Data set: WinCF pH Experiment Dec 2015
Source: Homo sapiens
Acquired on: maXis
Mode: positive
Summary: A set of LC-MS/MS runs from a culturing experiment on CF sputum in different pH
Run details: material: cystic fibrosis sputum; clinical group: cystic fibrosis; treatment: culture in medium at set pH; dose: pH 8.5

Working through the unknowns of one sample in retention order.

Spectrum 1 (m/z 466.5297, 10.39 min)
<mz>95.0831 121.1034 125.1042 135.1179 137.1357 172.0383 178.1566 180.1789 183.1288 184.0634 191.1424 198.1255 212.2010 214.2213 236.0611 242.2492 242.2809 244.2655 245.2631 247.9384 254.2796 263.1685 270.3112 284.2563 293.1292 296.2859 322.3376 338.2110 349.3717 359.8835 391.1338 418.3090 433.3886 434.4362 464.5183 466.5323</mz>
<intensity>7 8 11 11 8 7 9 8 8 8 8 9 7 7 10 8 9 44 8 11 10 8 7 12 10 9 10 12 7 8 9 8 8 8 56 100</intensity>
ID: Best ion formula, uncertain: C32H68N+. A better scan would help confirm this.

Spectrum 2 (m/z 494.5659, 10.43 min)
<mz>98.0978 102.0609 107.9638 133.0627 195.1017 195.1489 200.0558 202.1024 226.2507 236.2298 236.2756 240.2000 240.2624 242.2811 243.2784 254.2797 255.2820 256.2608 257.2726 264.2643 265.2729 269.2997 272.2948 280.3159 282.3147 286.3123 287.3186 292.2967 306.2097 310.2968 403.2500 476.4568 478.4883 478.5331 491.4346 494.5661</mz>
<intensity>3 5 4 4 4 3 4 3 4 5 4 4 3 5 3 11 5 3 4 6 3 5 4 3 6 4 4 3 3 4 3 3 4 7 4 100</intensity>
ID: Best ion formula, uncertain: C34H72N+. A better scan would help confirm this.

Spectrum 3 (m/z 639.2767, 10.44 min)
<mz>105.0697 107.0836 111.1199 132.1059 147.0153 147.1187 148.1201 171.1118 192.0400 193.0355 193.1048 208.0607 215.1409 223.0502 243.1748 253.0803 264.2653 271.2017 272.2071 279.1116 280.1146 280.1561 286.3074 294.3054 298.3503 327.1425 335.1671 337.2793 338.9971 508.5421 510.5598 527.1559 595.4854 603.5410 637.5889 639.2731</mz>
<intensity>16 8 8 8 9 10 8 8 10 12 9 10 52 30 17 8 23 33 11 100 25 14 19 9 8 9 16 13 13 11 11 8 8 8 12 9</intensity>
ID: Fragments with one fitting formula: 105.0697 C8H9+.

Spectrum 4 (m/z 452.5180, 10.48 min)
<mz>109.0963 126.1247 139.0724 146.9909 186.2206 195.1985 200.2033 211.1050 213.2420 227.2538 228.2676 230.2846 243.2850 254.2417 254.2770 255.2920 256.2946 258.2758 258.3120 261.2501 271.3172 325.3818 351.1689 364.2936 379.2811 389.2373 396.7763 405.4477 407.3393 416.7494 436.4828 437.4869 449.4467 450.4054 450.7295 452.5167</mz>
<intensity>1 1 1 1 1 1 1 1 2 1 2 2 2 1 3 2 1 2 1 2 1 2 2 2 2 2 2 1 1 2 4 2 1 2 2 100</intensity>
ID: Best ion formula, uncertain: C31H66N+. A better scan would help confirm this.

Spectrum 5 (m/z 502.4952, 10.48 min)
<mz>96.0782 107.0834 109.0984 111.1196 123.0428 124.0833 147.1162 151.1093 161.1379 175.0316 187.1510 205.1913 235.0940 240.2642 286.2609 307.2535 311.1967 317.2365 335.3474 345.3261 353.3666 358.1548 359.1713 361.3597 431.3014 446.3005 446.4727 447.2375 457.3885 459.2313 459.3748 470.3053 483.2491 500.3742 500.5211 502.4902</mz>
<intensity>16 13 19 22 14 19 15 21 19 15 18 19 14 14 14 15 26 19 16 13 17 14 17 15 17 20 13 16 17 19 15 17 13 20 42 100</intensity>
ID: Best ion formula, uncertain: C32H65NNaO+. Another ion of the same compound would help confirm this. Some main peaks are unassigned, so the spectrum may be mixed.

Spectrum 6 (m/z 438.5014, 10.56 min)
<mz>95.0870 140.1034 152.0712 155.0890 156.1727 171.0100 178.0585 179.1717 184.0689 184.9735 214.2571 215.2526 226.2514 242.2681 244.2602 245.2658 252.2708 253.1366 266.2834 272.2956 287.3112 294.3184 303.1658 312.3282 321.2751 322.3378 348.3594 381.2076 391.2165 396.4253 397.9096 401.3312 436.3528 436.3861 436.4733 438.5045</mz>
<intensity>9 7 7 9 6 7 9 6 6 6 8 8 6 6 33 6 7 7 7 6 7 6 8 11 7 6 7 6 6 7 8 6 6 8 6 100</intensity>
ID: Fragments with one fitting formula: 152.0712 C8H10NO2+.

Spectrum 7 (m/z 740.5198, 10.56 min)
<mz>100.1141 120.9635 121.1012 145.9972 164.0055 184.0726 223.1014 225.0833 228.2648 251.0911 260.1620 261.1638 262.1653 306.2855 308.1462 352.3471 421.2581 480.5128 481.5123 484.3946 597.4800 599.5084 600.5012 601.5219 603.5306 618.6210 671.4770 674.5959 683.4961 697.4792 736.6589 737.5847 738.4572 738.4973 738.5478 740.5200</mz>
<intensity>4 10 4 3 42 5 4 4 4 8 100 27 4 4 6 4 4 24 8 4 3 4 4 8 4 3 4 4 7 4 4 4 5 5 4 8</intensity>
<assignment>"" "" "" "" "" "" "" "" "" "C13H15O5+" "" "" "" "" "" "" "" "C32H66NO+" "" "" "" "C34H73NaO4P+" "" "" "C37H72NaO4+" "" "" "" "" "" "" "" "" "" "" "precursor"</assignment>
ID: Tentatively the lipid PE 34:1 (C39H76NO8P, [M+Na]+). A better scan would help confirm this.

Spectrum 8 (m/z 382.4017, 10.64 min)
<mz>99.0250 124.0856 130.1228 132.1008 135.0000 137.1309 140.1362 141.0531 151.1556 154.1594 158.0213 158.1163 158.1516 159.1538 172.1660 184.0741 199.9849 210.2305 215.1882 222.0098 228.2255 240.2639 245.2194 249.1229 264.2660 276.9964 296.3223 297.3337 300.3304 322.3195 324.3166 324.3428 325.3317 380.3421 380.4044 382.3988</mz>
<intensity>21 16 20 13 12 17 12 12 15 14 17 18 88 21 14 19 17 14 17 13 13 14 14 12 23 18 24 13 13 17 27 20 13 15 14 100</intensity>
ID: Fragments with one fitting formula: 154.1594 C10H20N+, 130.1228 C7H16NO+.

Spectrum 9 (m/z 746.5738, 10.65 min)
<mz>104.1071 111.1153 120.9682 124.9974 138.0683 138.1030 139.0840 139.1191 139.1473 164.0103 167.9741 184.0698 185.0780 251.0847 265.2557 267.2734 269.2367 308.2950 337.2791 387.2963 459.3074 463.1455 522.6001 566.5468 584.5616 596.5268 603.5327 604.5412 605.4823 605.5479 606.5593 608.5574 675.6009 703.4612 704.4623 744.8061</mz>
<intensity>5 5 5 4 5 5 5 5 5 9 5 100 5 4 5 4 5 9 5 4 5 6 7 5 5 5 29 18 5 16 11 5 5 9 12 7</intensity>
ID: Fragments with one fitting formula: 139.1473 C10H19+, 111.1153 C8H15+.

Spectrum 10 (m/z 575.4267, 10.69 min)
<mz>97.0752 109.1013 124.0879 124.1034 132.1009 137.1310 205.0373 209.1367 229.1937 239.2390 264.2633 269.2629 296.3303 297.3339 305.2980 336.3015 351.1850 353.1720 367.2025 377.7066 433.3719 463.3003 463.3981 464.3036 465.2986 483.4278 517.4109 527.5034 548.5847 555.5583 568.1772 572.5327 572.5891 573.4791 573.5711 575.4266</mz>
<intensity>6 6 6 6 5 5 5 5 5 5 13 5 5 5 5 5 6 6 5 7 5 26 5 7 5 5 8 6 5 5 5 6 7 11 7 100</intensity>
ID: Fragments with one fitting formula: 109.1013 C8H13+, 97.0752 C5H9N2+.

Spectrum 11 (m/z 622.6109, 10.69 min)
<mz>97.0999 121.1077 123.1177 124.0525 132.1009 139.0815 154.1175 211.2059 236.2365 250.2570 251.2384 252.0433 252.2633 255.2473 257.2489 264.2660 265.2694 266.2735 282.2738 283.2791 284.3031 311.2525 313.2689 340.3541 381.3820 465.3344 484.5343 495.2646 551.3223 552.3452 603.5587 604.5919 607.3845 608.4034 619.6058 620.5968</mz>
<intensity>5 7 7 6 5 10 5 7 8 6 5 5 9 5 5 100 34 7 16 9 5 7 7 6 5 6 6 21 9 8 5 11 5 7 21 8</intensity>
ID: Ion C40H80NO3+, likely [M+H]+ of C40H79NO3; structure open.

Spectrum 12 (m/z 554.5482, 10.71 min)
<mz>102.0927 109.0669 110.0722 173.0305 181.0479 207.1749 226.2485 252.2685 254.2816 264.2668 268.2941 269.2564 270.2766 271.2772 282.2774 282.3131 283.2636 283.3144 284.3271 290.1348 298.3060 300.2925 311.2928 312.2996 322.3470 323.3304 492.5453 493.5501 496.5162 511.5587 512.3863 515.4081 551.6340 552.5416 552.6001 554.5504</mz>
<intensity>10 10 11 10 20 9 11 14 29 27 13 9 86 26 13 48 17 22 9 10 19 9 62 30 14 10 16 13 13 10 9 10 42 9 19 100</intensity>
<assignment>"" "" "" "" "" "C14H23O+" "" "C17H34N+" "C17H36N+" "C18H34N+" "" "" "C17H36NO+" "" "C18H36NO+" "C19H40N+" "C18H35O2+" "" "" "" "" "" "C20H39O2+" "" "C22H44N+" "C22H43O+" "C34H70N+" "" "" "" "" "" "" "" "" "precursor"</assignment>
ID: Best ion formula, uncertain: C35H72NO3+.

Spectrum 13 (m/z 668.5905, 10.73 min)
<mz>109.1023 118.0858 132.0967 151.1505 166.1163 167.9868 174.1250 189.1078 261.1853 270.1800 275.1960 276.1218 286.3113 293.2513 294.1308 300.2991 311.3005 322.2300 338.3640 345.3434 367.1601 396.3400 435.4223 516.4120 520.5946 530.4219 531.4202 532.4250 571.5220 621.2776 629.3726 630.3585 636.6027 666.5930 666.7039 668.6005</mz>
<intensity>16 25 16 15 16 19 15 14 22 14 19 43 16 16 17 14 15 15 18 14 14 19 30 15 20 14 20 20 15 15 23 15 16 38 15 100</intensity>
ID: Best ion formula, uncertain: C42H79NNaO3+. Another ion of the same compound would help confirm this.

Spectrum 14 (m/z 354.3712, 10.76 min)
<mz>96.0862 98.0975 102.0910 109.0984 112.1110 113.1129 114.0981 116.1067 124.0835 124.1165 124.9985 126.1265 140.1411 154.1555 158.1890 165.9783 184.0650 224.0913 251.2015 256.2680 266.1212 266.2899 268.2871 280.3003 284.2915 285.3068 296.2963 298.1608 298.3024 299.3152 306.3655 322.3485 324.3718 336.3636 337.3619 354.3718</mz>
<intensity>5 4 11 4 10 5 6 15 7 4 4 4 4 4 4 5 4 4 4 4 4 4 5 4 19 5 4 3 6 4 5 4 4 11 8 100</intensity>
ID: Best ion formula, uncertain: C23H48NO+.

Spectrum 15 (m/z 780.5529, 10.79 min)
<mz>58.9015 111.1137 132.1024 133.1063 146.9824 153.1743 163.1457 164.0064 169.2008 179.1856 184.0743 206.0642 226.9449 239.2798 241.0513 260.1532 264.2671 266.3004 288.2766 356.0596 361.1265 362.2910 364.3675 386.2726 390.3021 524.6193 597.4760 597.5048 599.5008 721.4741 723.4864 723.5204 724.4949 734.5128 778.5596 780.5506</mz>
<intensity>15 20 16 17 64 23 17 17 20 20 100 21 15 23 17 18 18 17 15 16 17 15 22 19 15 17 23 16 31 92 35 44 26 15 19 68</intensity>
<assignment>"" "" "C6H14NO2+" "" "" "" "" "" "" "" "C12H10NO+" "" "" "" "" "" "C18H34N+" "" "" "" "" "C19H40NO5+" "" "" "" "" "" "" "C39H67O4+" "C41H70O8P+" "" "C41H74NO7P+•" "" "C42H73NO7P+" "" "precursor"</assignment>
ID: Tentatively the lipid PC 36:4;O (C44H80NO9P, [M+H-H2O]+).

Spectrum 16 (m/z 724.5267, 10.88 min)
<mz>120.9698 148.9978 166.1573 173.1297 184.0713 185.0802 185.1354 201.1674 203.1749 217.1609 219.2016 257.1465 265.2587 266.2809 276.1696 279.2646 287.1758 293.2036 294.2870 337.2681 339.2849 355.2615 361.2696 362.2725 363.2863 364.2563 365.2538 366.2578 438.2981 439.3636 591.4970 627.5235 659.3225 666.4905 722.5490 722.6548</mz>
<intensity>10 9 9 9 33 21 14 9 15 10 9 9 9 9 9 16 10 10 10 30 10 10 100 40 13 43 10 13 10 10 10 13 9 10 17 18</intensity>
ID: Best ion formula, uncertain: C41H75NO7P+. A better scan would help confirm this. Some main peaks are unassigned, so the spectrum may be mixed.
